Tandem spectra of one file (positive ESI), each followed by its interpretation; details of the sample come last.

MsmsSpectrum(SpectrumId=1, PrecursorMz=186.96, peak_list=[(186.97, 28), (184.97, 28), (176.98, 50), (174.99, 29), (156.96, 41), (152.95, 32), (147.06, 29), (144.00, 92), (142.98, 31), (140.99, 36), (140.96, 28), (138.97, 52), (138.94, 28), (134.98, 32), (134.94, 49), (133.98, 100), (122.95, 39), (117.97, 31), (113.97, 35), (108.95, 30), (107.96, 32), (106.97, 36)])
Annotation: Likely inorganic or metal-containing ion. Confidence 0.65. Retention 119 s.

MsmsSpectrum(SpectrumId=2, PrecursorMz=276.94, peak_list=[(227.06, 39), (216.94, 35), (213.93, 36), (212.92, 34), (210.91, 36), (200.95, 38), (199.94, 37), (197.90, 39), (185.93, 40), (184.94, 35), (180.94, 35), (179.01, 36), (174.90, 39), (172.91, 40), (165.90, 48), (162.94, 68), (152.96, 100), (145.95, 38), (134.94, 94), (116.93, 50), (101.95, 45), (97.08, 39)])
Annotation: Likely inorganic or metal-containing ion. Confidence 0.65. Retention 106 s.

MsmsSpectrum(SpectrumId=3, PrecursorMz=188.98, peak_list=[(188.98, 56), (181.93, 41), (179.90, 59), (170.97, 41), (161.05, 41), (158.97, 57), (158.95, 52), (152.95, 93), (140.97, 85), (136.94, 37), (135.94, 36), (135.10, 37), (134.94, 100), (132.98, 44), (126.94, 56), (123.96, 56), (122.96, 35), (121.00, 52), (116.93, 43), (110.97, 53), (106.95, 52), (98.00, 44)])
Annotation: Likely inorganic or metal-containing ion. Confidence 0.65. Retention 112 s.

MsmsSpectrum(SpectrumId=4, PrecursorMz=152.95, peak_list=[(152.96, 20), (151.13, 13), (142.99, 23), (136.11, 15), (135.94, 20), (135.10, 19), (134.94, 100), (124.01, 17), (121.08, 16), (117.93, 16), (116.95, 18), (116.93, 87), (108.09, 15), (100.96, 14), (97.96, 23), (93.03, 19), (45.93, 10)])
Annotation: Likely inorganic or metal-containing ion. This scan alone may not settle the call. Confidence 0.76. Retention 117 s.

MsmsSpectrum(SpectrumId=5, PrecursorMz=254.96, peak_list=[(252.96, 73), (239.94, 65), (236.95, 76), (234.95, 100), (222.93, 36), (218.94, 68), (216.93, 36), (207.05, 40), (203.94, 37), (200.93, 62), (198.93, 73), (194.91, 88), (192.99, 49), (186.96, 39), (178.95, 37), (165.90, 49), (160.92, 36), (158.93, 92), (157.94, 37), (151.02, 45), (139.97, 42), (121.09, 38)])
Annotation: Likely inorganic or metal-containing ion. Confidence 0.65. Retention 122 s.

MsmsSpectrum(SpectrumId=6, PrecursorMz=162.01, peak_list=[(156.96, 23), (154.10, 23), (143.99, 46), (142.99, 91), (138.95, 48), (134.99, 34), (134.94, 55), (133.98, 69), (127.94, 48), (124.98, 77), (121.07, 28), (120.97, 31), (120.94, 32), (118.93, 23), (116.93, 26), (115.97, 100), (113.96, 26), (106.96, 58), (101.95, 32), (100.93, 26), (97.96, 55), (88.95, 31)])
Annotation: Likely inorganic or metal-containing ion. Confidence 0.80. Retention 115 s.

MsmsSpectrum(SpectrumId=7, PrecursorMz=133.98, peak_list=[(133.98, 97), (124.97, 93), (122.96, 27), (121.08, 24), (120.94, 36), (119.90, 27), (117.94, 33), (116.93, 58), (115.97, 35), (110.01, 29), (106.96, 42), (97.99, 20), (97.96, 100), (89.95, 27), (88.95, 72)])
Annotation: Likely inorganic or metal-containing ion. Confidence 0.80. Retention 96 s.

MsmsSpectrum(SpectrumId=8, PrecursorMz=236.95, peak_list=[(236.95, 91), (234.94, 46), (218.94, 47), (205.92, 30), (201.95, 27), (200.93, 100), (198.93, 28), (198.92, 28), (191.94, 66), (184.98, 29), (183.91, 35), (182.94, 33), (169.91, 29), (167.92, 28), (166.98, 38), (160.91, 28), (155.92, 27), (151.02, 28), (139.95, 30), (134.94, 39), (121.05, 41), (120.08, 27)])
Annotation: Likely inorganic or metal-containing ion. Confidence 0.65. Retention 116 s.

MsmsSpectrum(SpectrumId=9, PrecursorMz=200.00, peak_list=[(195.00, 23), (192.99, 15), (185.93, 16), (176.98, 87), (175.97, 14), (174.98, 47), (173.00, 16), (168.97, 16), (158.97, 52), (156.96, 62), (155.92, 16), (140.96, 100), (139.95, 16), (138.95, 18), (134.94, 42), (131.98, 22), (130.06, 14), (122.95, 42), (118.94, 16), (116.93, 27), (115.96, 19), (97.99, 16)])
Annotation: Likely inorganic or metal-containing ion. Confidence 0.65. Retention 96 s.

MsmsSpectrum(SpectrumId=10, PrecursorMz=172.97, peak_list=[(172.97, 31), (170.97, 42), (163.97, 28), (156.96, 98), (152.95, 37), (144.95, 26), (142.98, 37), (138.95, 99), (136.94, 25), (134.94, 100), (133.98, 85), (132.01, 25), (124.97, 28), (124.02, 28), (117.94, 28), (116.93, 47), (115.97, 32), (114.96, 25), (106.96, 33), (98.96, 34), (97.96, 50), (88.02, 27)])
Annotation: Likely inorganic or metal-containing ion. Confidence 0.65. Retention 111 s.

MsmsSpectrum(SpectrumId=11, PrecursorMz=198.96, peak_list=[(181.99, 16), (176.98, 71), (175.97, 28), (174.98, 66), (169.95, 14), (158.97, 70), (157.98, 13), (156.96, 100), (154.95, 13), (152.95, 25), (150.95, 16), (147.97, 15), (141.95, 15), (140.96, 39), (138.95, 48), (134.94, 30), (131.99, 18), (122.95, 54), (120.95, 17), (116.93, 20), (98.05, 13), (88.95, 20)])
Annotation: Likely inorganic or metal-containing ion. Confidence 0.80. Retention 99 s.

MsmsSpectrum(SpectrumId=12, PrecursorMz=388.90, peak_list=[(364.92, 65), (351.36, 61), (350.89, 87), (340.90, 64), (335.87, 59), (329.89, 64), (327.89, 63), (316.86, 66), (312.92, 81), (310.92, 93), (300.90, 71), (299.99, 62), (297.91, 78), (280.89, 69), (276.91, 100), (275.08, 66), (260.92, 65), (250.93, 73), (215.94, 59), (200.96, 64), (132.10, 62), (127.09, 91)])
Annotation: Likely inorganic or metal-containing ion. Confidence 0.65. Retention 113 s.

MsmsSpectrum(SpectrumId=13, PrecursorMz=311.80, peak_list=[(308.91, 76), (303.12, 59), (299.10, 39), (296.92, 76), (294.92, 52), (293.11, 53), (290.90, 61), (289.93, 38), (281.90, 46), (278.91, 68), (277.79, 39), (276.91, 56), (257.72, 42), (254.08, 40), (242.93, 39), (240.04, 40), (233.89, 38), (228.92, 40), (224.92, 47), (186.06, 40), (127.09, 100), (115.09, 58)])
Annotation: Likely inorganic or metal-containing ion. Confidence 0.65. Retention 106 s.

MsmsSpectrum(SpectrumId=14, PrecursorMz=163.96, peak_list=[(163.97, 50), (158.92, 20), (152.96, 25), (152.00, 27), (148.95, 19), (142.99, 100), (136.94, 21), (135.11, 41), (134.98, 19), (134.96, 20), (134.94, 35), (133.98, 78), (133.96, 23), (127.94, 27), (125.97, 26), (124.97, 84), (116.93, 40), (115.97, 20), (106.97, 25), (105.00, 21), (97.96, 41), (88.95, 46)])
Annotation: Likely inorganic or metal-containing ion. Confidence 0.65. Retention 97 s.

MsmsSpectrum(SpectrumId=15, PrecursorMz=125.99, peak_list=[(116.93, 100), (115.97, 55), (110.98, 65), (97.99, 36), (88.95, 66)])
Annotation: Likely inorganic or metal-containing ion. Confidence 0.80. Retention 96 s.

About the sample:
Species: Homo sapiens
Instrument: maXis
Preparation in this study: Sputum extracted sequentially with ethyl acetate then methanol, dried and redissolved in methanol. Bruker maXis qTOF, water/acetonitrile gradient with 0.1% formic acid, 840 s run, positive ion data-dependent MS/MS.
Sample metadata: clinical group: cystic fibrosis; material: sputum; extract: ethyl acetate then methanol; method: Bruker maXis qTOF, positive mode, LC-MS/MS
Project: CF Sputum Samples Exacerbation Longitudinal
